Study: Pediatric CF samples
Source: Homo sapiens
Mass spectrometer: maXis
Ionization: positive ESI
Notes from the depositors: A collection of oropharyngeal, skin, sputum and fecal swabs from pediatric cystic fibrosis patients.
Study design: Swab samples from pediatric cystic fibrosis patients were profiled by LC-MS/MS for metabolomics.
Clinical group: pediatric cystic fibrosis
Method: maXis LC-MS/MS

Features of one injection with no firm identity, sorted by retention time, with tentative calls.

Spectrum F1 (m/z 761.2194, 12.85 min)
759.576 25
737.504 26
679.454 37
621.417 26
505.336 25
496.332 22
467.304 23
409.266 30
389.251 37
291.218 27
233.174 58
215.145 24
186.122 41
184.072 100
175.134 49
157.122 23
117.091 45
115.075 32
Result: By mass alone: 117.091 C6H13O2+.

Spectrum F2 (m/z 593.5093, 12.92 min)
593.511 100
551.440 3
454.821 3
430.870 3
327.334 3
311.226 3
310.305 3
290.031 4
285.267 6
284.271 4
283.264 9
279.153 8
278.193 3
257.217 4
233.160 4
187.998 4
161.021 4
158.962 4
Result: Ion formula probably C35H70NaO5+. This ion alone may not settle the call.

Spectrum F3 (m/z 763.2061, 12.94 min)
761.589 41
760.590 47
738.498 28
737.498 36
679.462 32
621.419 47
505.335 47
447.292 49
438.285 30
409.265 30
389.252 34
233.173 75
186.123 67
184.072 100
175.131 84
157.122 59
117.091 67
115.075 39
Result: By mass alone: 157.122 C9H17O2+, 117.091 C6H13O2+, 115.075 C6H11O2+.
